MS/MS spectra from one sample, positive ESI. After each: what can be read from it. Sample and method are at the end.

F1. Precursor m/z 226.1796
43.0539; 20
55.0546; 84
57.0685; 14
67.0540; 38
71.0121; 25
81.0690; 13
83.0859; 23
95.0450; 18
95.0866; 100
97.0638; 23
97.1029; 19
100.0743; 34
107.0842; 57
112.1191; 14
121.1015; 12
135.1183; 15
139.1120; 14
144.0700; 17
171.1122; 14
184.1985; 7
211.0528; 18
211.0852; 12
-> Composition C13H24NO2+; not identified further. A better scan would help confirm this. RT 104.3 min.

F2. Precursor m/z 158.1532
41.0374; 25 = C3H5+ (loss of C6H15NO)
45.0207; 13
46.0295; 47 = CH4NO+ (loss of C8H16)
46.0642; 28 = C2H8N+ (loss of C7H12O)
57.0695; 100 = C4H9+ (loss of C5H11NO)
58.0668; 44
62.9268; 5
102.0931; 6
143.0726; 40
143.1144; 2
-> Ion C9H20NO+, likely [M+H]+ of C9H19NO; structure open. RT 107.6 min.
Chance of each structure for C9H19NO [M+H]+: 2,2,6,6-Tetramethyl-4-piperidinol, CC1(C)CC(O)CC(C)(C)N1 14% | something else 86%

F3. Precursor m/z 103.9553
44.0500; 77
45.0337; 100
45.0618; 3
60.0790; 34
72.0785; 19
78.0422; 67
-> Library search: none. Formula: undetermined. RT 106.9 min.

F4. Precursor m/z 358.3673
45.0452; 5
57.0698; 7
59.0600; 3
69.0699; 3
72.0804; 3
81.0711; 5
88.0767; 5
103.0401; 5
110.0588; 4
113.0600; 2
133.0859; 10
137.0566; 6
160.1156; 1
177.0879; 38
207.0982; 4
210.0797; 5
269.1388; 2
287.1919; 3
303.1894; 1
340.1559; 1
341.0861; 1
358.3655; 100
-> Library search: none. Formula: undetermined. By mass alone: 113.0600 C6H9O2+, 72.0804 C4H10N+, 69.0699 C5H9+, 59.0600 C2H7N2+, 57.0698 C4H9+. RT 107.4 min.

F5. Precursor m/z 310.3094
43.0548; 33 = C3H7+
55.0546; 25 = C4H7+
57.0694; 78 = C4H9+
69.0702; 57 = C5H9+
71.0859; 34 = C5H11+
72.0817; 33 = C4H10N+
83.0852; 55 = C6H11+
84.0873; 27
86.0597; 47 = C4H8NO+
93.0689; 22 = C7H9+
95.0839; 60
97.0628; 24
98.1032; 23
109.1008; 100 = C8H13+
111.0790; 32
111.1164; 33 = C8H15+ (loss of C12H25NO)
114.0944; 22
121.1002; 57 = C9H13+ (loss of C11H27NO)
123.1172; 41 = C9H15+ (loss of C11H25NO)
149.1330; 26 = C11H17+ (loss of C9H23NO)
163.1455; 24
293.2727; 24
-> Tentatively the lipid FA 20:1 amide (C20H39NO, [M+H]+). RT 107.7 min.

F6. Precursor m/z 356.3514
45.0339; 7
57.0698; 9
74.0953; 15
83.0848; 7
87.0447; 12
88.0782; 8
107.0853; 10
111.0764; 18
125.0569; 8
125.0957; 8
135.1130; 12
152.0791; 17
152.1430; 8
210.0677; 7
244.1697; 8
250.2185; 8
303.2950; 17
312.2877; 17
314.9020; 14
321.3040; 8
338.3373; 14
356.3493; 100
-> Ion formula probably C22H46NO2+. RT 106.2 min.

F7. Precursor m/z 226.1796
43.0552; 59 = C3H7+ (loss of C10H17NO2)
44.0501; 49
55.0178; 31 = C3H3O+ (loss of C10H21NO)
58.0659; 44
59.0504; 34
59.0764; 34
67.0536; 50 = C5H7+ (loss of C8H17NO2)
81.0701; 100 = C6H9+ (loss of C7H15NO2)
84.0818; 34
93.0699; 53 = C7H9+ (loss of C6H15NO2)
95.0852; 65 = C7H11+ (loss of C6H13NO2)
97.1015; 30 = C7H13+ (loss of C6H11NO2)
109.0926; 46
119.0885; 47
121.1031; 67
124.1113; 50
131.0860; 67 = C10H11+ (loss of C3H13NO2)
145.0982; 69
163.1467; 45
173.1319; 71 = C13H17+ (loss of 2 H2O + NH3)
180.1752; 30 = C12H22N+ (loss of CH2O2)
208.1345; 51
-> Ion formula probably C13H24NO2+. RT 106.1 min.

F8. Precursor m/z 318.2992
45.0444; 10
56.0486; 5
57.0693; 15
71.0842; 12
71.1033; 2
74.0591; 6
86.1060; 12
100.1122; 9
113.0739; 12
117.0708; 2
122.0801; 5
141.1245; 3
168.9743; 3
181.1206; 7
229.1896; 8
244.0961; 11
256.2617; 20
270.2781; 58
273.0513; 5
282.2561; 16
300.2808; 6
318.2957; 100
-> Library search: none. Ranked ion formulas (unconfirmed): C18H40NO3+ (51% of fragment height). By mass alone: 122.0801 C4H12NO3+, 100.1122 C6H14N+, 74.0591 C3H8NO+, 57.0693 C4H9+, 56.0486 C3H6N+. RT 107.6 min.

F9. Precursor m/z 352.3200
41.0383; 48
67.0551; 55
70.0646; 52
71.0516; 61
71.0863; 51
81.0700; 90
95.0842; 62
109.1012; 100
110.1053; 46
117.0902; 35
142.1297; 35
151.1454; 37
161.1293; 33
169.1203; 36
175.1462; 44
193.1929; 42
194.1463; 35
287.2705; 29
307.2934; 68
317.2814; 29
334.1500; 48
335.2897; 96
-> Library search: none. Formula: undetermined. By mass alone: 109.1012 C8H13+, 81.0700 C6H9+, 71.0863 C5H11+, 70.0646 C4H8N+, 67.0551 C5H7+, 41.0383 C3H5+. Possible markers: 70.0646 (proline immonium). RT 104.7 min.

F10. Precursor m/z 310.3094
43.0612; 42
57.0695; 89 = C4H9+
69.0692; 74 = C5H9+
71.0852; 76 = C5H11+
79.0536; 39 = C6H7+
81.0698; 92 = C6H9+
83.0851; 80 = C6H11+
93.0690; 46 = C7H9+
95.0854; 74 = C7H11+
97.1010; 81 = C7H13+
100.0738; 52
107.0842; 73
109.1015; 100 = C8H13+
111.0802; 65 = C7H11O+ (loss of C13H29N)
114.0893; 56
121.1020; 97 = C9H13+ (loss of C11H27NO)
123.0822; 63
135.1149; 69
137.1313; 63 = C10H17+ (loss of C10H23NO)
156.1387; 42 = C9H18NO+ (loss of C11H22)
237.2191; 40
292.2953; 40
-> Tentatively the lipid FA 20:1 amide (C20H39NO, [M+H]+). RT 105.5 min.

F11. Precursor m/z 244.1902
43.0549; 70 = C3H7+
55.0549; 68 = C4H7+ (loss of C9H19NO3)
57.0699; 100 = C4H9+ (loss of C9H17NO3)
69.0696; 52 = C5H9+ (loss of C8H17NO3)
71.0837; 8
81.0696; 22 = C6H9+ (loss of C7H17NO3)
83.0853; 55 = C6H11+ (loss of C7H15NO3)
93.0674; 23
95.0849; 29 = C7H11+ (loss of C6H15NO3)
97.0639; 44 = C6H9O+ (loss of C7H17NO2)
97.1006; 61 = C7H13+ (loss of C6H13NO3)
100.0760; 66 = C5H10NO+ (loss of C8H16O2)
100.1041; 7
121.0957; 8
136.0488; 27
198.1793; 43
227.0872; 27
-> Ion C13H26NO3+, likely [M+H]+ of C13H25NO3; structure open. RT 104.6 min.

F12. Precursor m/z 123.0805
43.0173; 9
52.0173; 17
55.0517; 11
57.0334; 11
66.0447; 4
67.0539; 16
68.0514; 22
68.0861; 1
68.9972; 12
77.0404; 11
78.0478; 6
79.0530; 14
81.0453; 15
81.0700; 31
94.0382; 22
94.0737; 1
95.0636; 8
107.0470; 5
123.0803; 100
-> Composition C8H11O+; not identified further. Possibly formed in the source. RT 104.6 min.

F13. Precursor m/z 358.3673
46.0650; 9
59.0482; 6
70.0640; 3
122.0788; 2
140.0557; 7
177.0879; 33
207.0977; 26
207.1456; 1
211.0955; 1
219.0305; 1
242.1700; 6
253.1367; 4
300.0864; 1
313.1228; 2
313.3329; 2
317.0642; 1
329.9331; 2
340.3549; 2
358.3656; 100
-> Ion formula probably C22H48NO2+. RT 107.0 min.

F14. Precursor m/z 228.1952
41.0393; 25 = C3H5+ (loss of C10H21NO2)
44.0582; 17
55.0195; 11
55.0547; 63 = C4H7+ (loss of C9H19NO2)
57.0332; 19 = C3H5O+ (loss of C10H21NO)
57.0714; 18
67.0539; 78 = C5H7+ (loss of C8H19NO2)
69.0685; 46
73.0664; 33
81.0689; 12 = C6H9+ (loss of C7H17NO2)
83.0869; 100
89.9392; 11
93.0695; 38 = C7H9+ (loss of C6H17NO2)
95.0850; 72 = C7H11+ (loss of C6H15NO2)
99.0800; 11 = C6H11O+ (loss of C7H15NO)
108.0428; 32
109.1013; 37 = C8H13+ (loss of C5H13NO2)
110.1017; 11
119.0852; 16 = C9H11+ (loss of C4H15NO2)
127.0757; 19 = C7H11O2+ (loss of C6H15N)
147.1165; 44 = C11H15+ (loss of C2H11NO2)
211.1670; 16
-> Composition C13H26NO2+; not identified further. RT 104.8 min.

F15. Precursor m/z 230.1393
42.0343; 9 = C2H4N+ (loss of C10H12N4)
44.0505; 14
45.0458; 2
57.0699; 9 = C4H9+ (loss of C8H7N5)
58.0648; 2 = C3H8N+ (loss of C9H8N4)
62.0593; 6
80.0486; 5 = C5H6N+ (loss of C7H10N4)
81.0686; 5
82.0656; 10 = C5H8N+ (loss of C7H8N4)
83.0484; 5
90.0899; 2
93.0691; 4 = C7H9+ (loss of C5H7N5)
94.0619; 5
99.0423; 5
107.0590; 7
124.0863; 46 = C6H10N3+ (loss of C6H6N2)
148.0878; 15
149.0824; 7 = C7H9N4+ (loss of C5H7N)
172.0827; 3
189.1151; 4
202.2094; 1
230.1392; 100 = C12H16N5+ precursor
-> Ion formula probably C12H16N5+. RT 103.9 min.

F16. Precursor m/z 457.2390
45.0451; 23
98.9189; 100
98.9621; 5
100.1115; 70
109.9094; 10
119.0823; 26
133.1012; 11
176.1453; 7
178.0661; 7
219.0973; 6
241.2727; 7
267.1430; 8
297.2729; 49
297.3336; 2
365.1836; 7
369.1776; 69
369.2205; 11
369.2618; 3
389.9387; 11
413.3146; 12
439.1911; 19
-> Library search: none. Formula: undetermined. By mass alone: 133.1012 C10H13+, 100.1115 C6H14N+. RT 104.5 min.

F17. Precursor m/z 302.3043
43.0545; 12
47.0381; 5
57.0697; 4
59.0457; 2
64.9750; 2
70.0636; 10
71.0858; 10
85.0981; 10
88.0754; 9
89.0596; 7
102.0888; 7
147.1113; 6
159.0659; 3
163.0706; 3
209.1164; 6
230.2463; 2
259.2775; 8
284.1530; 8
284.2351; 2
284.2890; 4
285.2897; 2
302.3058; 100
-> Ion C18H40NO2+, likely [M+H]+ of C18H39NO2; structure open. RT 106.8 min.

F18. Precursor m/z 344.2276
45.0345; 100 = C2H5O+
87.0430; 3
89.0602; 75 = C4H9O2+
90.0634; 5
101.0597; 14 = C5H9O2+
133.0850; 46 = C6H13O3+
152.0199; 6
177.0840; 1
177.1101; 11
221.1340; 9
226.2525; 14
287.8934; 12
288.0527; 1
308.0129; 4
326.2818; 5
326.3043; 2
327.1977; 2
-> Tentatively heptaethylene glycol, OCCOCCOCCOCCOCCOCCOCCO (C14H30O8, [M+NH4]+). Class: Organooxygen compounds. RT 105.5 min.
Chance of each structure for C14H30O8 [M+NH4]+: heptaethylene glycol, OCCOCCOCCOCCOCCOCCOCCO 51% | something else 49%

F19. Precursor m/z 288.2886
43.0554; 5
45.0447; 16
57.0698; 5 = C4H9+
69.0342; 8 = C4H5O+
71.0835; 8
73.0295; 7
86.0604; 15 = C4H8NO+
88.0748; 23 = C4H10NO+
106.0855; 100 = C4H12NO2+ (loss of C13H26)
106.1239; 3
106.1419; 2
107.0499; 6
139.0699; 10
197.0733; 4
228.2353; 4
231.0617; 18
270.2757; 4
288.2882; 78 = C17H38NO2+ precursor
-> Ion C17H38NO2+, likely [M+H]+ of C17H37NO2; structure open. RT 107.7 min.
Chance of each structure for C17H34O2 [M+NH4]+: Methyl hexadecanoate, CCCCCCCCCCCCCCCC(=O)OC 12% | FA 17:0, CCCCCCCCCCCCCCCCC(=O)O 7% | something else 81%

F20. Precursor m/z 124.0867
41.0404; 10
42.0344; 100 = C2H4N+ (loss of C4H6N2)
42.0578; 5
64.9290; 4
66.0331; 2
70.0981; 2
82.0624; 4
83.0613; 97 = C4H7N2+ (loss of C2H3N)
83.1017; 2
84.0450; 3
94.0632; 10
107.0588; 15
109.0543; 8
124.0865; 100 = C6H10N3+ precursor
-> Composition C6H10N3+; not identified further. A better scan would help confirm this. RT 104.6 min.

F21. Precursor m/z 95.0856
41.0382; 10 = C3H5+ (loss of C4H6)
55.0549; 100 = C4H7+ (loss of C3H4)
65.0384; 52 = C5H5+ (loss of C2H6)
67.0537; 62 = C5H7+ (loss of C2H4)
68.0339; 80
68.0506; 35
78.0326; 8
91.0544; 40
91.0991; 2
95.0856; 37 = C7H11+ precursor
-> Composition C7H11+; not identified further. A better scan would help confirm this. RT 105.5 min.

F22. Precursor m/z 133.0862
45.0335; 100 = C2H5O+ (loss of C4H8O2)
45.0593; 3
62.9283; 4
64.9273; 31
77.0400; 6
91.0525; 6
105.0702; 19
131.0849; 3
-> Ion C6H13O3+, likely [M+H]+ of C6H12O3; structure open. RT 106.4 min.
Chance of each structure for C6H12O3 [M+H]+: Paraldehyde, CC1OC(C)OC(C)O1 36% | something else 64%

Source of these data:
Organism or sample type: Homo sapiens
Instrument: 6545 Q-TOF LC/MS
Dose: 2 uL injection
Study: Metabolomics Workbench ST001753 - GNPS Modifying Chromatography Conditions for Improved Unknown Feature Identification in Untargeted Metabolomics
Tags: GNPS
